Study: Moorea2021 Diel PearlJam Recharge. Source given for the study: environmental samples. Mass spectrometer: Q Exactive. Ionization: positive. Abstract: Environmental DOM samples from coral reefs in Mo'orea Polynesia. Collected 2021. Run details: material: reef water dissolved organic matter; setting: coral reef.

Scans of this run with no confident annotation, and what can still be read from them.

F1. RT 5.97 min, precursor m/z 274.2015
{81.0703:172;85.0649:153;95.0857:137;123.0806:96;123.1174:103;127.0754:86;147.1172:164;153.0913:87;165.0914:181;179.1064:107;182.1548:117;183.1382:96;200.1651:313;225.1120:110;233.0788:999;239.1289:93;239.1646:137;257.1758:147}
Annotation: Tentative composition C14H28NO4+. (p = 0.83).
Peaks: 81.0703 C6H9+; 85.0649 C5H9O+; 95.0857 C7H11+; 123.0806 C8H11O+; 123.1174 C9H15+; 127.0754 C7H11O2+; 147.1172 C11H15+; 179.1064 C11H15O2+ loss of C3H13NO2; 182.1548 C11H20NO+ loss of C3H8O3; 183.1382 C11H19O2+ loss of C3H9NO2; 200.1651 C11H22NO2+ loss of C3H6O2; 239.1646 C14H23O3+ loss of H2O + NH3; 257.1758 C14H25O4+ loss of NH3

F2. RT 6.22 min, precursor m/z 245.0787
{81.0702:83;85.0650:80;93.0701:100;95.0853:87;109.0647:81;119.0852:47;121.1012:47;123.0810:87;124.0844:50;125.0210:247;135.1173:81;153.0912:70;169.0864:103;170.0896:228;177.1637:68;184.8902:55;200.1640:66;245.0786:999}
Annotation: Tentative composition C12H14NaO4+. (p = 0.82).
Peaks: 81.0702 C6H9+; 85.0650 C5H9O+; 93.0701 C7H9+; 95.0853 C7H11+; 109.0647 C7H9O+; 119.0852 C9H11+; 121.1012 C9H13+; 123.0810 C8H11O+; 125.0210 C4H6NaO3+; 153.0912 C9H13O2+ loss of C3HNaO2; 169.0864 C9H13O3+ loss of C3HNaO; 245.0786 C12H14NaO4+ (precursor)

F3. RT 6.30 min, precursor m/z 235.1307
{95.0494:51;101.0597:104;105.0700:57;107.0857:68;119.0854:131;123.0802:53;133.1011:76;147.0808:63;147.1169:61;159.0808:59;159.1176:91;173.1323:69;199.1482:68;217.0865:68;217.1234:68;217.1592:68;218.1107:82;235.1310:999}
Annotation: Tentative composition C12H20NaO3+. (p = 0.60).
Peaks: 95.0494 C6H7O+; 101.0597 C5H9O2+; 105.0700 C8H9+; 107.0857 C8H11+; 119.0854 C9H11+; 123.0802 C8H11O+; 133.1011 C10H13+; 147.0808 C10H11O+ loss of C2H9NaO2; 147.1169 C11H15+ loss of CH5NaO3; 159.1176 C12H15+ loss of H5NaO3; 235.1310 C12H20NaO3+ (precursor)
